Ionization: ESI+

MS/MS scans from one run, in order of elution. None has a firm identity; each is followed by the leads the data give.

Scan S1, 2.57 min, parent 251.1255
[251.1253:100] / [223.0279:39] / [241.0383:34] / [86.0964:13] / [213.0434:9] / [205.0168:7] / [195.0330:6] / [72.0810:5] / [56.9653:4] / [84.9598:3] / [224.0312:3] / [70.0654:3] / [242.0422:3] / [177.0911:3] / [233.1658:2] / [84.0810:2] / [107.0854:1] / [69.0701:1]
Low-mass fragments fit 86.0964 C5H12N+, 84.0810 C5H10N+, 72.0810 C4H10N+, 70.0654 C4H8N+.

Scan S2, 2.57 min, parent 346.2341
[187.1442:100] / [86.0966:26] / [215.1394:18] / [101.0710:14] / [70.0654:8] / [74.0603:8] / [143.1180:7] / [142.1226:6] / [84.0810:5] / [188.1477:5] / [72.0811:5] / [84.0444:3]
Tentatively Thr-Leu-Ile, CCC(C)C(NC(=O)C(CC(C)C)NC(=O)C(N)C(C)O)C(=O)O or a related isomer (C16H31N3O5, [M+H]+).
Fragment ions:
  215.1394 C10H19N2O3+
  187.1442 C9H19N2O2+
  143.1180 C7H15N2O+
  142.1226 C8H16NO+
  101.0710 C4H9N2O+
  86.0966 C5H12N+
  84.0810 C5H10N+
  74.0603 C3H8NO+
  72.0811 C4H10N+
  70.0654 C4H8N+
Candidates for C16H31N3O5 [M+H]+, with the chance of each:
  Thr-Ile-Ile, CCC(C)C(NC(=O)C(NC(=O)C(N)C(C)O)C(C)CC)C(=O)O (0.13)
  Thr-Ile-Leu, CCC(C)C(NC(=O)C(N)C(C)O)C(=O)NC(CC(C)C)C(=O)O (0.07)
  Thr-Leu-Ile, CCC(C)C(NC(=O)C(CC(C)C)NC(=O)C(N)C(C)O)C(=O)O (0.05)
  none of these (0.75)

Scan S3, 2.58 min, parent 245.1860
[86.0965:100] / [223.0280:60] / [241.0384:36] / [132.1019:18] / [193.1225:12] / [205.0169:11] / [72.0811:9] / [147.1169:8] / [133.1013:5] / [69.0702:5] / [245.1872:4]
Tentatively H-Leu-Ile-OH, CCC(C)C(NC(=O)C(N)CC(C)C)C(=O)O or a related isomer (C12H24N2O3, [M+H]+). Some main peaks are unassigned, so the spectrum may be mixed.

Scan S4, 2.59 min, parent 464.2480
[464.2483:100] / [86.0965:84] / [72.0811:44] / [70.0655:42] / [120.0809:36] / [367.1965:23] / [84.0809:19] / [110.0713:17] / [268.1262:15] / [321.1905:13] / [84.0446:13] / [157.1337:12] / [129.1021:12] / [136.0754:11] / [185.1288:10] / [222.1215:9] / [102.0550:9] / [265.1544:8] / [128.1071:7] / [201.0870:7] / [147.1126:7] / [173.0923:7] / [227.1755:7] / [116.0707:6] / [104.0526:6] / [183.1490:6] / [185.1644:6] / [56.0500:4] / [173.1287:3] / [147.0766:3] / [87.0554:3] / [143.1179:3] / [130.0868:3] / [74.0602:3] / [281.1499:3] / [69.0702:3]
C20H35N5NaO6+; most likely C20H35N5O6 as [M+Na]+. No structure assigned. This ion alone may not settle the call.
Fragment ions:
  464.2483 C20H35N5NaO6+ precursor
  321.1905 C14H26N4NaO3+
  265.1544 C14H21N2O3+
  227.1755 C12H23N2O2+
  222.1215 C9H17N3NaO2+
  201.0870 C8H13N2O4+
  185.1644 C10H21N2O+
  185.1288 C9H17N2O2+
  183.1490 C10H19N2O+
  173.1287 C8H17N2O2+
  173.0923 C7H13N2O3+
  157.1337 C8H17N2O+
  147.1126 C6H15N2O2+
  136.0754 C8H10NO+
  129.1021 C6H13N2O+
  128.1071 C7H14NO+
  120.0809 C8H10N+
  116.0707 C5H10NO2+
  110.0713 C5H8N3+
  102.0550 C4H8NO2+
  86.0965 C5H12N+
  84.0809 C5H10N+
  84.0446 C4H6NO+
  72.0811 C4H10N+
  70.0655 C4H8N+
  56.0500 C3H6N+

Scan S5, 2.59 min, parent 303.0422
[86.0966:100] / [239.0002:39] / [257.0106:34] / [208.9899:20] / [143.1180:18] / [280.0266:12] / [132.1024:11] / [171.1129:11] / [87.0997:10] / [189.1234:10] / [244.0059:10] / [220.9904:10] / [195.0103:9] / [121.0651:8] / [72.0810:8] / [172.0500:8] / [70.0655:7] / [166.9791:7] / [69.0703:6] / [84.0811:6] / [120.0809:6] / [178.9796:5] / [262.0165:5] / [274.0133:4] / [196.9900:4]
Probably not a sample metabolite as such: iron adduct ion, FeC13H15N2O3+.

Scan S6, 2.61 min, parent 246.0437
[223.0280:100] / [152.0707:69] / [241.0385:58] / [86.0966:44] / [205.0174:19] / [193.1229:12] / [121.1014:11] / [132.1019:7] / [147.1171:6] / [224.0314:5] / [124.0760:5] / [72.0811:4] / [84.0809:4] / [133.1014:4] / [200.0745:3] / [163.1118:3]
Low-mass fragments fit 152.0707 C8H10NO2+.

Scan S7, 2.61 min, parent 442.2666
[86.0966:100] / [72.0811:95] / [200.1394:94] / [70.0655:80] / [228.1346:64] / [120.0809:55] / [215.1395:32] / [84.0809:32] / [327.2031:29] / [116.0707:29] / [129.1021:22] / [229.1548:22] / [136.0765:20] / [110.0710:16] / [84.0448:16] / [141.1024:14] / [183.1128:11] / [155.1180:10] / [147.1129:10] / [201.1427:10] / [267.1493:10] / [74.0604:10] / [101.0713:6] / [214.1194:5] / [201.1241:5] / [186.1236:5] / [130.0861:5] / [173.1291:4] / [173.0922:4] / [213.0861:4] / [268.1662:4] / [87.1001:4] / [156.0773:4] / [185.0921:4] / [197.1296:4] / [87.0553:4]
C20H36N5O6+; most likely C20H35N5O6 as [M+H]+. No structure assigned.
Fragment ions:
  327.2031 C15H27N4O4+
  268.1662 C13H22N3O3+
  267.1493 C17H19N2O+
  229.1548 C11H21N2O3+
  228.1346 C10H18N3O3+
  215.1395 C10H19N2O3+
  214.1194 C9H16N3O3+
  201.1241 C9H17N2O3+
  200.1394 C9H18N3O2+
  186.1236 C8H16N3O2+
  183.1128 C9H15N2O2+
  173.1291 C8H17N2O2+
  173.0922 C7H13N2O3+
  156.0773 C6H10N3O2+
  155.1180 C8H15N2O+
  147.1129 C6H15N2O2+
  141.1024 C7H13N2O+
  136.0765 C8H10NO+
  130.0861 C6H12NO2+
  129.1021 C6H13N2O+
  120.0809 C8H10N+
  116.0707 C5H10NO2+
  110.0710 C5H8N3+
  101.0713 C4H9N2O+
  86.0966 C5H12N+
  84.0809 C5H10N+
  84.0448 C4H6NO+
  74.0604 C3H8NO+
  72.0811 C4H10N+
  70.0655 C4H8N+
Candidates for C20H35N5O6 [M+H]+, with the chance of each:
  CCC(C)C(NC(=O)C(N)CC(N)=O)C(=O)NC(C(=O)N1CCCC1C(=O)O)C(C)C (in silico) (0.10)
  CC(C)CC(NC(=O)C(N)CC(N)=O)C(=O)NC(C(=O)N1CCCC1C(=O)O)C(C)C (in silico) (0.03)
  none of these (0.87)

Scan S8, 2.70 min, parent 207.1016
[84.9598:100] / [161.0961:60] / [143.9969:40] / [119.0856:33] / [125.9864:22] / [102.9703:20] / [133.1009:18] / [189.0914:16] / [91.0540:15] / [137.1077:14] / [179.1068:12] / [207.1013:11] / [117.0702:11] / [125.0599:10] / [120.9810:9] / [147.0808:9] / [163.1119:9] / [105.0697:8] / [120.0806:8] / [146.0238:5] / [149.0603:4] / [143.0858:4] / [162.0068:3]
Ion formula C12H15O3+; adduct and structure open.
